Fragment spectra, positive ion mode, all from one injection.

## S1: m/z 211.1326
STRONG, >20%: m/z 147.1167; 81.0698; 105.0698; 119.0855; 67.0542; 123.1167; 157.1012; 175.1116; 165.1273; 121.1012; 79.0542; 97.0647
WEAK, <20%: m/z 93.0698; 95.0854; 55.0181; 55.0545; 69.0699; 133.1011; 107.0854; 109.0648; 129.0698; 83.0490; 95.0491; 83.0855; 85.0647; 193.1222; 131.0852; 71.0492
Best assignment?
A weak lead: FA 12:2;O2, C12H20O4, [M+H-H2O]+. It comes off at 312 s.
Fragment ions: 55.0181 C3H3O+ | 55.0545 C4H7+ | 67.0542 C5H7+ | 69.0699 C5H9+ | 71.0492 C4H7O+ | 79.0542 C6H7+ | 81.0698 C6H9+ | 83.0490 C5H7O+ | 83.0855 C6H11+ | 85.0647 C5H9O+ | 93.0698 C7H9+ | 95.0491 C6H7O+ | 95.0854 C7H11+ | 97.0647 C6H9O+ | 105.0698 C8H9+ | 107.0854 C8H11+ | 109.0648 C7H9O+ | 119.0855 C9H11+ | 123.1167 C9H15+ | 129.0698 C10H9+ | 131.0852 C10H11+ | 133.1011 C10H13+ | 147.1167 C11H15+ | 157.1012 C12H13+ | 165.1273 C11H17O+ | 175.1116 C12H15O+ | 193.1222 C12H17O2+

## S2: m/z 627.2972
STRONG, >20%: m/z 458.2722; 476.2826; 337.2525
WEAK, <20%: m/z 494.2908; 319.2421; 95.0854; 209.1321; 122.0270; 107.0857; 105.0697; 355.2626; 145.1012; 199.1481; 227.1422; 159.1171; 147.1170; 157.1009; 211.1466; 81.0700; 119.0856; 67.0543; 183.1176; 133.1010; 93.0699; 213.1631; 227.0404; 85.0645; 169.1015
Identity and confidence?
Low-mass fragments fit 169.1015 C13H13+, 159.1171 C12H15+, 157.1009 C12H13+, 147.1170 C11H15+, 145.1012 C11H13+, 133.1010 C10H13+, 119.0856 C9H11+, 107.0857 C8H11+, 105.0697 C8H9+, 95.0854 C7H11+, 93.0699 C7H9+, 85.0645 C5H9O+, 81.0700 C6H9+, 67.0543 C5H7+. No confident formula. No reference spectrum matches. It comes off at 313 s.

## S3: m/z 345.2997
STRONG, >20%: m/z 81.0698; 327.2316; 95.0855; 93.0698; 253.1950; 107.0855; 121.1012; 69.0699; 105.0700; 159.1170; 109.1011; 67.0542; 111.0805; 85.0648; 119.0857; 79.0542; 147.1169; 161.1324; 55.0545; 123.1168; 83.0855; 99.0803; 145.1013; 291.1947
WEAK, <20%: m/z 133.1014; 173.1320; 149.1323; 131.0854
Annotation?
Best ion formula, uncertain: C20H41O4+. A better scan would help confirm this. It comes off at 314 s.
Fragment ions: 55.0545 C4H7+ | 67.0542 C5H7+ | 69.0699 C5H9+ | 79.0542 C6H7+ | 81.0698 C6H9+ | 83.0855 C6H11+ | 85.0648 C5H9O+ | 93.0698 C7H9+ | 95.0855 C7H11+ | 99.0803 C6H11O+ | 105.0700 C8H9+ | 107.0855 C8H11+ | 109.1011 C8H13+ | 111.0805 C7H11O+ | 119.0857 C9H11+ | 123.1168 C9H15+ | 131.0854 C10H11+ | 133.1014 C10H13+ | 145.1013 C11H13+ | 147.1169 C11H15+ | 149.1323 C11H17+ | 159.1170 C12H15+ | 161.1324 C12H17+ | 173.1320 C13H17+

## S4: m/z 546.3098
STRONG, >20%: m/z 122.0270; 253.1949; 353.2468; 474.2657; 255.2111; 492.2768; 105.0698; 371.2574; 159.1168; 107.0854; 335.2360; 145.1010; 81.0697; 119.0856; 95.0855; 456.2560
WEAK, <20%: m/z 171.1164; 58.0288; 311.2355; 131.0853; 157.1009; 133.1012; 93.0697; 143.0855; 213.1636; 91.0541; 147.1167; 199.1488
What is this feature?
Best ion formula, uncertain: C27H48NO8S+. This ion alone may not settle the call. It comes off at 315 s.
Fragment ions: 58.0288 C2H4NO+ | 81.0697 C6H9+ | 91.0541 C7H7+ | 93.0697 C7H9+ | 95.0855 C7H11+ | 105.0698 C8H9+ | 107.0854 C8H11+ | 119.0856 C9H11+ | 122.0270 C3H8NO2S+ | 131.0853 C10H11+ | 133.1012 C10H13+ | 143.0855 C11H11+ | 145.1010 C11H13+ | 147.1167 C11H15+ | 157.1009 C12H13+ | 159.1168 C12H15+ | 171.1164 C13H15+ | 199.1488 C15H19+ | 213.1636 C16H21+ | 253.1949 C19H25+ | 255.2111 C19H27+ | 335.2360 C24H31O+ | 353.2468 C24H33O2+ | 371.2574 C24H35O3+ | 456.2560 C27H38NO3S+ | 474.2657 C27H40NO4S+ | 492.2768 C27H42NO5S+

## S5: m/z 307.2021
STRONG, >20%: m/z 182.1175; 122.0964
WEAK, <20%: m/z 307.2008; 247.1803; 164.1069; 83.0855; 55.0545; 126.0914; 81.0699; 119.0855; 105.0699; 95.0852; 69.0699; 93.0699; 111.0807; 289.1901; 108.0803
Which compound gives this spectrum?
Best ion formula, uncertain: C17H27N2O3+. It comes off at 316 s.
Fragment ions: 55.0545 C4H7+ | 81.0699 C6H9+ | 83.0855 C6H11+ | 105.0699 C8H9+ | 119.0855 C9H11+ | 122.0964 C8H12N+ | 126.0914 C7H12NO+ | 164.1069 C10H14NO+ | 182.1175 C10H16NO2+ | 247.1803 C15H23N2O+ | 307.2008 precursor

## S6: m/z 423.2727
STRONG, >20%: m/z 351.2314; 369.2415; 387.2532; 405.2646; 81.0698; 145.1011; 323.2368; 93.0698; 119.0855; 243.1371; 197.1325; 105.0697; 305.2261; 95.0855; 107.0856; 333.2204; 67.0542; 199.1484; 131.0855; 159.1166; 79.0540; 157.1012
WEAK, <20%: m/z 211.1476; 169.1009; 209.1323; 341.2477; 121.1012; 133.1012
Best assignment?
Ion C24H39O6+, likely [M+H]+ of C24H38O6; structure open. Likely class: Steroids and steroid derivatives. It comes off at 317 s.
Possible structures for C24H38O6 [M+H]+ (probability): CC(CCC(=O)O)C1CCC2C3C(O)CC4CC(O)CCC4(C)C3C(=O)C(O)C12C, p=16% | CC(CCC(=O)O)C1CCC2C3C(=O)C(O)C4CC(O)CCC4(C)C3CC(O)C12C, p=13% | something else, p=71%
Fragment ions: 67.0542 C5H7+ | 79.0540 C6H7+ | 81.0698 C6H9+ | 93.0698 C7H9+ | 95.0855 C7H11+ | 105.0697 C8H9+ | 107.0856 C8H11+ | 119.0855 C9H11+ | 131.0855 C10H11+ | 133.1012 C10H13+ | 145.1011 C11H13+ | 157.1012 C12H13+ | 159.1166 C12H15+ | 169.1009 C13H13+ | 197.1325 C15H17+ | 199.1484 C15H19+ | 209.1323 C16H17+ | 211.1476 C16H19+ | 305.2261 C23H29+ | 323.2368 C23H31O+ | 333.2204 C24H29O+ | 341.2477 C23H33O2+ | 351.2314 C24H31O2+ | 369.2415 C24H33O3+ | 387.2532 C24H35O4+ | 405.2646 C24H37O5+

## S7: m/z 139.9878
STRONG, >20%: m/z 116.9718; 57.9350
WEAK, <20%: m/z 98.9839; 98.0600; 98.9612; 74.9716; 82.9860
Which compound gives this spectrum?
Likely inorganic or metal-containing ion. It comes off at 318 s.

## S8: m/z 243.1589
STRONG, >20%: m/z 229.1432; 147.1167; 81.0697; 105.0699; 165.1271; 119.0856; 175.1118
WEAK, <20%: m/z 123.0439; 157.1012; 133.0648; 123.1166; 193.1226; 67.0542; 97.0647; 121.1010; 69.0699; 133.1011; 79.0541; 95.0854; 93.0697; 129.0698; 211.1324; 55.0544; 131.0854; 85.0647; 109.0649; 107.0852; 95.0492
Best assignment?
A weak lead: FA 12:2;O2 methyl ester, C13H22O4, [M+H]+. It comes off at 318 s.
Fragment ions: 55.0544 C4H7+ | 67.0542 C5H7+ | 69.0699 C5H9+ | 79.0541 C6H7+ | 81.0697 C6H9+ | 85.0647 C5H9O+ | 93.0697 C7H9+ | 95.0492 C6H7O+ | 95.0854 C7H11+ | 97.0647 C6H9O+ | 105.0699 C8H9+ | 107.0852 C8H11+ | 109.0649 C7H9O+ | 119.0856 C9H11+ | 123.0439 C7H7O2+ | 123.1166 C9H15+ | 129.0698 C10H9+ | 131.0854 C10H11+ | 133.0648 C9H9O+ | 133.1011 C10H13+ | 147.1167 C11H15+ | 157.1012 C12H13+ | 165.1271 C11H17O+ | 175.1118 C12H15O+ | 193.1226 C12H17O2+ | 211.1324 C12H19O3+ | 229.1432 C12H21O4+

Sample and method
Organism or sample type: Mus musculus
Instrument: Q Exactive
This injection: material: feces; genotype: Baat knockout; extract: 70% methanol
Dataset: BAAT knockout mouse metabolome
MassIVE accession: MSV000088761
